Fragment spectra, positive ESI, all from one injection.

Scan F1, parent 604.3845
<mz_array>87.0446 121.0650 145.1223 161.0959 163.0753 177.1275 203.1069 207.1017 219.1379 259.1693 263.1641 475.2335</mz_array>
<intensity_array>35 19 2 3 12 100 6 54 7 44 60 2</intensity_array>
<ann>"C4H7O2+" "C8H9O+" "" "" "C10H11O2+" "C12H17O+ (*Cc1cc(C)c(O)c(C(C)(C)C)c1)" "C13H15O2+" "C12H15O3+" "C14H19O2+ (*C(=O)CCc1cc(C)c(O)c(C(C)(C)C)c1)" "C17H23O2+" "C16H23O3+ (*CCOC(=O)CCc1cc(C)c(O)c(C(C)(C)C)c1)" ""</ann>
Assignment: Likely Cc1cc(CCC(=O)OCCOCCOCCOC(=O)CCc2cc(C)c(O)c(C(C)(C)C)c2)cc(C(C)(C)C)c1O (C34H50O8, [M+NH4]+). Likely class: Benzene and substituted derivatives. Elutes at 649 s.
Chance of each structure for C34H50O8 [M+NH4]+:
  Cc1cc(CCC(=O)OCCOCCOCCOC(=O)CCc2cc(C)c(O)c(C(C)(C)C)c2)cc(C(C)(C)C)c1O, p=0.83
  other, p=0.17

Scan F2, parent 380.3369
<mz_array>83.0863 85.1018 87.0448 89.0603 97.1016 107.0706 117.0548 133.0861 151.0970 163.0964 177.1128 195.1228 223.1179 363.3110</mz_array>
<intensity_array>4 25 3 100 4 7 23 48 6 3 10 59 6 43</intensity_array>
<ann>"" "C6H13+" "" "" "" "C4H11O3+" "C5H9O3+" "" "C6H15O4+" "" "" "C8H19O5+" "" "C20H43O5+ (NH3 lost)"</ann>
Assignment: [M+NH4]+ of C20H42O5; probably 3,6,9,12-Tetraoxatetracosan-1-ol, CCCCCCCCCCCCOCCOCCOCCOCCO or a near isomer. Likely class: Organooxygen compounds. Elutes at 645 s.
Chance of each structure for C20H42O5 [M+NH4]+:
  3,6,9,12-Tetraoxatetracosan-1-ol, CCCCCCCCCCCCOCCOCCOCCOCCO, p=0.82
  2-[2-[2-[2-(3-methylundecoxy)ethoxy]ethoxy]ethoxy]ethanol, CCCCCCCCC(C)CCOCCOCCOCCOCCO, p=0.06
  other, p=0.12

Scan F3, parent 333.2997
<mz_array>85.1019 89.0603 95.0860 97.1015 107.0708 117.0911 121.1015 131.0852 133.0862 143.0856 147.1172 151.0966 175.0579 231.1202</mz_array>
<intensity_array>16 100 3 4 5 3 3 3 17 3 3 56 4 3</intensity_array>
<ann>"C6H13+" "" "" "" "C4H11O3+" "" "" "" "" "" "" "C6H15O4+" "" ""</ann>
Assignment: Tentatively 2-[2-(2-tridecoxyethoxy)ethoxy]ethanol, CCCCCCCCCCCCCOCCOCCOCCO or a related isomer (C19H40O4, [M+H]+). Elutes at 664 s.
Chance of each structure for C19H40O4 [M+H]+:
  2-[2-(2-tridecoxyethoxy)ethoxy]ethanol, CCCCCCCCCCCCCOCCOCCOCCO, p=0.52
  2-[2-[2-(11-methyldodecoxy)ethoxy]ethoxy]ethanol, CC(C)CCCCCCCCCCOCCOCCOCCO, p=0.04
  other, p=0.44

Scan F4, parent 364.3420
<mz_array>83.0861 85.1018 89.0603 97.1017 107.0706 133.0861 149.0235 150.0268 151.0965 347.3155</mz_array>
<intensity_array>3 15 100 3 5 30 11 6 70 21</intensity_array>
<ann>"" "C6H13+" "" "" "C4H11O3+" "" "" "" "C6H15O4+" "C20H43O4+ (NH3 lost)"</ann>
Assignment: Tentatively 2-[2-(2-tetradecoxyethoxy)ethoxy]ethanol, CCCCCCCCCCCCCCOCCOCCOCCO or a related isomer (C20H42O4, [M+NH4]+). Likely class: Organooxygen compounds. Elutes at 680 s.
Chance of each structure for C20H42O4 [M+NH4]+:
  2-[2-(2-tetradecoxyethoxy)ethoxy]ethanol, CCCCCCCCCCCCCCOCCOCCOCCO, p=0.61
  other, p=0.39

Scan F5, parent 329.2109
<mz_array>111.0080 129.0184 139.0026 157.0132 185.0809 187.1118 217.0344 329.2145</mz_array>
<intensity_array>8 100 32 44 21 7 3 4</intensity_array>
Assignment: Ion formula C21H29O3+; adduct and structure open. This scan alone may not settle the call. Some main peaks are unassigned, so the spectrum may be mixed. Elutes at 646 s.

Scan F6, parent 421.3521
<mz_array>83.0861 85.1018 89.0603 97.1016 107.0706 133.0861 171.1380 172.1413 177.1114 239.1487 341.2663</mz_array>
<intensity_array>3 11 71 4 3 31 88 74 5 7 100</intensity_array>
<ann>"" "C6H13+" "" "C7H13+" "" "" "C10H19O2+" "" "" "C10H23O6+" ""</ann>
Assignment: Ion formula probably C23H49O6+. Elutes at 665 s.
Chance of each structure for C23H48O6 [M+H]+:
  2-[2-[2-[2-(2-tridecoxyethoxy)ethoxy]ethoxy]ethoxy]ethanol, CCCCCCCCCCCCCOCCOCCOCCOCCOCCO, p=0.11
  other, p=0.89

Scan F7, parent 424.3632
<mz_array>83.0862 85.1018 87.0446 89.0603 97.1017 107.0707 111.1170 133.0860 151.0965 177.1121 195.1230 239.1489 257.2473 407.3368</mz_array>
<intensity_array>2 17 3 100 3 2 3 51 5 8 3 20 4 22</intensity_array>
<ann>"" "C6H13+" "" "" "" "" "" "" "C6H15O4+" "" "" "C10H23O6+" "" "C22H47O6+ (NH3 lost)"</ann>
Assignment: [M+NH4]+ of C22H46O6; probably Laureth-5, CCCCCCCCCCCCOCCOCCOCCOCCOCCO or a near isomer. Likely class: Organooxygen compounds. Elutes at 683 s.
Chance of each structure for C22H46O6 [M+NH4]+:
  Laureth-5, CCCCCCCCCCCCOCCOCCOCCOCCOCCO, p=0.82
  other, p=0.18

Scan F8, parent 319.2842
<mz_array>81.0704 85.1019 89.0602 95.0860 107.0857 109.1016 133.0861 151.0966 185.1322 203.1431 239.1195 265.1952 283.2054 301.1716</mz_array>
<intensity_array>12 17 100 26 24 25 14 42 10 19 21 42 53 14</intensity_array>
<ann>"C6H9+" "C6H13+" "" "C7H11+" "C8H11+" "C8H13+" "" "C6H15O4+" "" "" "" "" "" ""</ann>
Assignment: Ion formula probably C18H39O4+. Elutes at 650 s.
Chance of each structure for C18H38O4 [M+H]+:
  Triethylene Glycol Monododecyl Ether, CCCCCCCCCCCCOCCOCCOCCO, p=0.13
  2-[2-[2-(3-methylundecoxy)ethoxy]ethoxy]ethanol, CCCCCCCCC(C)CCOCCOCCOCCO, p=0.03
  other, p=0.84

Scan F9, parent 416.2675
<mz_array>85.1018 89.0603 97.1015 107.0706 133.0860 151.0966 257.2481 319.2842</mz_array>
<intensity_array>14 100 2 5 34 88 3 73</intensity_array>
<ann>"C6H13+" "C4H9O2+" "" "C4H11O3+" "C6H13O3+" "C6H15O4+" "" "C18H39O4+ (H3NO3S lost)"</ann>
Assignment: [M+NH4]+ of C18H38O7S; probably 2-[2-(2-dodecoxyethoxy)ethoxy]ethyl hydrogen sulfate, CCCCCCCCCCCCOCCOCCOCCOS(=O)(=O)O or a near isomer. Likely class: Organic sulfuric acids and derivatives. Elutes at 667 s.
Chance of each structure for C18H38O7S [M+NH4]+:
  2-[2-(2-dodecoxyethoxy)ethoxy]ethyl hydrogen sulfate, CCCCCCCCCCCCOCCOCCOCCOS(=O)(=O)O, p=0.70
  other, p=0.30

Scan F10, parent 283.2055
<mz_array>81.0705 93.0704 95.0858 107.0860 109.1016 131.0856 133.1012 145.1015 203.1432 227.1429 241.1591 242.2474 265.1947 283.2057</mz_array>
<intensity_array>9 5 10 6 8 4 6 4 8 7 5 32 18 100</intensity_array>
<ann>"C6H9+" "C7H9+" "C7H11+" "C8H11+" "C8H13+" "C10H11+" "C10H13+" "C11H13+" "C14H19O+ (C6H8 lost)" "C16H19O+ (C4H8 lost)" "C17H21O+ (C3H6 lost)" "" "" "C20H27O+ precursor"</ann>
Assignment: Ion formula C20H27O+; adduct and structure open. Elutes at 659 s.

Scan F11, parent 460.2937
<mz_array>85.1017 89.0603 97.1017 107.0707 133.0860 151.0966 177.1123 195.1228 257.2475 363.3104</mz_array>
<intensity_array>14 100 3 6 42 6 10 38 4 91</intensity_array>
<ann>"C6H13+" "C4H9O2+" "" "C4H11O3+" "C6H13O3+" "C6H15O4+" "C8H17O4+" "C8H19O5+" "C16H33O2+" "C20H43O5+ (H3NO3S lost)"</ann>
Assignment: [M+NH4]+ of C20H42O8S; probably CCCCCCCCCCCCOCCOCCOCCOCCOS(=O)(=O)O or a near isomer. Likely class: Organic sulfuric acids and derivatives. Elutes at 682 s.
Chance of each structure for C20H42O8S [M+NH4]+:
  CCCCCCCCCCCCOCCOCCOCCOCCOS(=O)(=O)O, p=0.75
  other, p=0.25

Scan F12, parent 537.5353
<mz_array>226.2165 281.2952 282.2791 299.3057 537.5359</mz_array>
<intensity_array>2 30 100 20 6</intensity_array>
<ann>"" "C18H37N2+" "C18H36NO+" "C18H39N2O+" "C34H69N2O2+ precursor"</ann>
Assignment: [M+H]+ of C34H68N2O2; probably N-[2-(hexadecanoylamino)ethyl]hexadecanamide, CCCCCCCCCCCCCCCC(=O)NCCNC(=O)CCCCCCCCCCCCCCC or a near isomer. Elutes at 678 s.
Chance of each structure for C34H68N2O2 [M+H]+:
  N-[2-(hexadecanoylamino)ethyl]hexadecanamide, CCCCCCCCCCCCCCCC(=O)NCCNC(=O)CCCCCCCCCCCCCCC, p=0.73
  2-hexyl-N-[2-(2-hexyldecanoylamino)ethyl]decanamide, CCCCCCCCC(CCCCCC)C(=O)NCCNC(=O)C(CCCCCC)CCCCCCCC, p=0.04
  other, p=0.23

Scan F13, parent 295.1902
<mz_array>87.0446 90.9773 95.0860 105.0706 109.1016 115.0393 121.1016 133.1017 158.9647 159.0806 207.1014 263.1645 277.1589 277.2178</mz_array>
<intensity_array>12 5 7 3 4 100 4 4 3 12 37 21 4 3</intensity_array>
<ann>"C4H7O2+" "" "C7H11+" "" "C8H13+" "C5H7O3+" "" "" "" "C11H11O+" "C12H15O3+ (C5H12O lost)" "C16H23O3+ (CH4O lost)" "" ""</ann>
Assignment: Likely formula C17H26O4 ([M+H]+, ion C17H27O4+). Elutes at 645 s.

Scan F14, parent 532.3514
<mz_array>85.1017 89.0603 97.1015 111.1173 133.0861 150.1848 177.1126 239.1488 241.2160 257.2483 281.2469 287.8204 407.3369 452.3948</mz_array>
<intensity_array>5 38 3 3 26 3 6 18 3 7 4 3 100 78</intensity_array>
<ann>"C6H13+" "C4H9O2+" "" "" "C6H13O3+" "" "C8H17O4+" "C10H23O6+" "" "C16H33O2+" "" "" "C22H47O6+" ""</ann>
Assignment: Ion formula probably C24H54NO9S+. The call may need more than this one scan. Elutes at 685 s.
Chance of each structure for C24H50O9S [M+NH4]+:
  CCCCCCCCCCCCCCOCCOCCOCCOCCOCCOS(=O)(=O)O, p=0.30
  other, p=0.70

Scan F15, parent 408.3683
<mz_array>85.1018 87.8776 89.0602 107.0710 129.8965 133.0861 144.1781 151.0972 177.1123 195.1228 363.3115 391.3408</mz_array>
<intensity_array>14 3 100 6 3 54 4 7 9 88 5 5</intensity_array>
<ann>"C6H13+" "" "" "C4H11O3+" "" "" "" "C6H15O4+" "" "C8H19O5+" "C20H43O5+ (C2H7N lost)" ""</ann>
Assignment: Tentatively 2-[2-[2-(2-tetradecoxyethoxy)ethoxy]ethoxy]ethanol, CCCCCCCCCCCCCCOCCOCCOCCOCCO or a related isomer (C22H46O5, [M+NH4]+). Likely class: Organooxygen compounds. Elutes at 676 s.
Chance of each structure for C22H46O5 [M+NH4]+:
  2-[2-[2-(2-tetradecoxyethoxy)ethoxy]ethoxy]ethanol, CCCCCCCCCCCCCCOCCOCCOCCOCCO, p=0.64
  other, p=0.36

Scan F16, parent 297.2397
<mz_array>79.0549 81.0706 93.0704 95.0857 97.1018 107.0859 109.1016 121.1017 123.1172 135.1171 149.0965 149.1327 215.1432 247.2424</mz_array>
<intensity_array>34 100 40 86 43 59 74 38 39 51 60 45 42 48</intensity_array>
<ann>"C6H7+" "C6H9+" "C7H9+" "C7H11+" "C7H13+" "C8H11+" "C8H13+" "C9H13+" "C9H15+" "C10H15+" "" "C11H17+" "" ""</ann>
Assignment: Tentatively 2-(2-dodecoxyethoxy)ethanol, CCCCCCCCCCCCOCCOCCO or a related isomer (C16H34O3, [M+Na]+). Another ion of the same compound would help confirm this. Elutes at 656 s.

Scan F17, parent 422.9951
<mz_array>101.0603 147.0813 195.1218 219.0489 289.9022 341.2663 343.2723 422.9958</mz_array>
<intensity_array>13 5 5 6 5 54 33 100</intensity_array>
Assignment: Ion formula probably C16H11N2O8S2+. Elutes at 668 s.

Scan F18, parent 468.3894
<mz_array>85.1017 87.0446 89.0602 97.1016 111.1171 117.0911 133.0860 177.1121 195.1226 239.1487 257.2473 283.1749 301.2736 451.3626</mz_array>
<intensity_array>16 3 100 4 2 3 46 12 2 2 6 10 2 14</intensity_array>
<ann>"C6H13+" "" "" "" "" "" "" "" "" "" "C16H33O2+" "C12H27O7+" "" "C24H51O7+ (NH3 lost)"</ann>
Assignment: Likely formula C24H50O7 ([M+NH4]+, ion C24H54NO7+). Elutes at 651 s.
Chance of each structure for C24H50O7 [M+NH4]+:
  Hexaethylene glycol monododecyl ether, CCCCCCCCCCCCOCCOCCOCCOCCOCCOCCO, p=0.38
  CCCCCCCCCCC(C)OCCOCCOCCOCCOCCOCCO (in silico), p=0.05
  other, p=0.57

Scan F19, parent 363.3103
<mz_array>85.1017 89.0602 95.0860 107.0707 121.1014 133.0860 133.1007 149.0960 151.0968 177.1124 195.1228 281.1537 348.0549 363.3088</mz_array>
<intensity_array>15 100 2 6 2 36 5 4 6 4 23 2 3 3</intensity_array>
<ann>"C6H13+" "" "" "C4H11O3+" "" "" "C10H13+" "C10H13O+" "C6H15O4+" "" "C8H19O5+" "" "" "C20H43O5+ precursor"</ann>
Assignment: Tentatively 3,6,9,12-Tetraoxatetracosan-1-ol, CCCCCCCCCCCCOCCOCCOCCOCCO or a related isomer (C20H42O5, [M+H]+). Likely class: Organooxygen compounds. Elutes at 652 s.
Chance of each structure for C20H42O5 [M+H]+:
  3,6,9,12-Tetraoxatetracosan-1-ol, CCCCCCCCCCCCOCCOCCOCCOCCO, p=0.30
  2-[2-[2-[2-(3-methylundecoxy)ethoxy]ethoxy]ethoxy]ethanol, CCCCCCCCC(C)CCOCCOCCOCCOCCO, p=0.03
  other, p=0.67

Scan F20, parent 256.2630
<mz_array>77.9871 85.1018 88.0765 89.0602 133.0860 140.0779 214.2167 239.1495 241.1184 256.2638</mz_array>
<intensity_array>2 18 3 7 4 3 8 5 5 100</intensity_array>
<ann>"" "C6H13+" "C4H10NO+" "" "" "" "C13H28NO+ (C3H6 lost)" "" "" "C16H34NO+ precursor"</ann>
Assignment: Ion formula C16H34NO+; adduct and structure open. This scan alone may not settle the call. Elutes at 653 s.

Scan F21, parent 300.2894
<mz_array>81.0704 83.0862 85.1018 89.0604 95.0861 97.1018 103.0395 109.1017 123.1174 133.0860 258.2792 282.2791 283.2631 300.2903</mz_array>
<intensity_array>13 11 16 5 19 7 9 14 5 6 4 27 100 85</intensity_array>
<ann>"C6H9+" "C6H11+" "C6H13+" "" "C7H11+" "C7H13+" "" "C8H13+" "C9H15+" "" "" "C18H36NO+ (H2O lost)" "C18H35O2+ (NH3 lost)" "C18H38NO2+ precursor"</ann>
Assignment: [M+H]+ of C18H37NO2; probably Palmitoylethanolamide, CCCCCCCCCCCCCCCC(=O)NCCO or a near isomer. Likely class: Organonitrogen compounds. Elutes at 657 s.
Chance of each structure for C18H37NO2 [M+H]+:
  Palmitoylethanolamide, CCCCCCCCCCCCCCCC(=O)NCCO, p=0.75
  2-aminoethyl hexadecanoate, CCCCCCCCCCCCCCCC(=O)OCCN, p=0.04
  other, p=0.21

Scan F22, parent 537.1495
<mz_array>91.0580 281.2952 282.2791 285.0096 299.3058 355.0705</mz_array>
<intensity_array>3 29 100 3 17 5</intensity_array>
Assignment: Likely siloxane background ion. This scan alone may not settle the call. Elutes at 670 s.

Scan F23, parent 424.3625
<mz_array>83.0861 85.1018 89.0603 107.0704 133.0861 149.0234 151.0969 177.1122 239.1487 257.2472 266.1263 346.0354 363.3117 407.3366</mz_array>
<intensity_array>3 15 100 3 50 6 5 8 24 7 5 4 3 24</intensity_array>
<ann>"" "C6H13+" "" "" "" "" "C6H15O4+" "" "C10H23O6+" "" "" "" "" "C22H47O6+ (NH3 lost)"</ann>
Assignment: [M+NH4]+ of C22H46O6; probably Laureth-5, CCCCCCCCCCCCOCCOCCOCCOCCOCCO or a near isomer. Likely class: Organooxygen compounds. Elutes at 654 s.
Chance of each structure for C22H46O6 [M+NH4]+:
  Laureth-5, CCCCCCCCCCCCOCCOCCOCCOCCOCCO, p=0.81
  other, p=0.19

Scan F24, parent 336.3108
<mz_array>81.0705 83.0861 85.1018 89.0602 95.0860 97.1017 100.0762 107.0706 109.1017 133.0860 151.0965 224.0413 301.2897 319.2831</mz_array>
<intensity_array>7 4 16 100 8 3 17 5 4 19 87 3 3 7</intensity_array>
<ann>"C6H9+" "C6H11+" "C6H13+" "" "C7H11+" "" "" "C4H11O3+" "C8H13+" "" "C6H15O4+" "" "" ""</ann>
Assignment: Tentatively Triethylene Glycol Monododecyl Ether, CCCCCCCCCCCCOCCOCCOCCO or a related isomer (C18H38O4, [M+NH4]+). Likely class: Organooxygen compounds. Elutes at 650 s.
Chance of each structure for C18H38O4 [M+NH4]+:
  Triethylene Glycol Monododecyl Ether, CCCCCCCCCCCCOCCOCCOCCO, p=0.69
  other, p=0.31

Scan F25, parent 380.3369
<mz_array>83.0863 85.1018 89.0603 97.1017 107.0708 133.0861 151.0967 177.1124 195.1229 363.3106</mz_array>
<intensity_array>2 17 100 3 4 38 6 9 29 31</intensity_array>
<ann>"" "C6H13+" "" "" "C4H11O3+" "" "C6H15O4+" "" "C8H19O5+" "C20H43O5+ (NH3 lost)"</ann>
Assignment: [M+NH4]+ of C20H42O5; probably 3,6,9,12-Tetraoxatetracosan-1-ol, CCCCCCCCCCCCOCCOCCOCCOCCO or a near isomer. Likely class: Organooxygen compounds. Elutes at 682 s.
Chance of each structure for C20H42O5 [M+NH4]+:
  3,6,9,12-Tetraoxatetracosan-1-ol, CCCCCCCCCCCCOCCOCCOCCOCCO, p=0.83
  2-[2-[2-[2-(3-methylundecoxy)ethoxy]ethoxy]ethoxy]ethanol, CCCCCCCCC(C)CCOCCOCCOCCOCCO, p=0.06
  other, p=0.11

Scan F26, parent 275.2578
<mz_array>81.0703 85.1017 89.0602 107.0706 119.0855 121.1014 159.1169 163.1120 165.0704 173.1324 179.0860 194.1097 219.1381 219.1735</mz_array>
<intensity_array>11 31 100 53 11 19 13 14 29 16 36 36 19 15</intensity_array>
<ann>"C6H9+" "C6H13+" "" "C4H11O3+" "" "C9H13+" "" "" "" "" "" "" "" ""</ann>
Assignment: Tentatively 2-(2-dodecoxyethoxy)ethanol, CCCCCCCCCCCCOCCOCCO or a related isomer (C16H34O3, [M+H]+). Elutes at 655 s.
Chance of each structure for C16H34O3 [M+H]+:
  2-(2-dodecoxyethoxy)ethanol, CCCCCCCCCCCCOCCOCCO, p=0.54
  other, p=0.46

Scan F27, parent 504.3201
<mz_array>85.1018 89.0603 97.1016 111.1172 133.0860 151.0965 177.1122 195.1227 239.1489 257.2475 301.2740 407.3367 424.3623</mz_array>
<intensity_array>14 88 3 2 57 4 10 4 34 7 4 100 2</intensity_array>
<ann>"C6H13+" "C4H9O2+" "" "" "C6H13O3+" "C6H15O4+" "C8H17O4+" "" "C10H23O6+" "C16H33O2+" "" "C22H47O6+ (H3NO3S lost)" ""</ann>
Assignment: [M+NH4]+ of C22H46O9S; probably C12-alkyl-5-ethoxy-sulfate, CCCCCCCCCCCCOCCOCCOCCOCCOCCOS(=O)(=O)O or a near isomer. Likely class: Organic sulfuric acids and derivatives. Elutes at 683 s.
Chance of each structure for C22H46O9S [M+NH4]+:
  C12-alkyl-5-ethoxy-sulfate, CCCCCCCCCCCCOCCOCCOCCOCCOCCOS(=O)(=O)O, p=0.74
  other, p=0.26

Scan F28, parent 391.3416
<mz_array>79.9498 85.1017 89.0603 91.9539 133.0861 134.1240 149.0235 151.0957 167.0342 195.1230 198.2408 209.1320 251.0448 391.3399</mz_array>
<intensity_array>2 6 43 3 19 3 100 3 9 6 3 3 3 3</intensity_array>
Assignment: Ion formula C22H47O5+; adduct and structure open. Elutes at 679 s.

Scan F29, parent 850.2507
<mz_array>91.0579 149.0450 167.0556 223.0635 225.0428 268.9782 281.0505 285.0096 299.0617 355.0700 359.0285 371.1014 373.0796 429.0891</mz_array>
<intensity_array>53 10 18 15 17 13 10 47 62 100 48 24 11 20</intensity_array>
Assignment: Likely siloxane background ion. Elutes at 681 s.

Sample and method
Source given for the study: environmental samples
Instrument: Q Exactive
Preparation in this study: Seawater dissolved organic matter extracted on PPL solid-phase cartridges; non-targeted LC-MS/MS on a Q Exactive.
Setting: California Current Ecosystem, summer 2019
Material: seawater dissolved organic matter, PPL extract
Extract: PPL solid-phase extraction
Study: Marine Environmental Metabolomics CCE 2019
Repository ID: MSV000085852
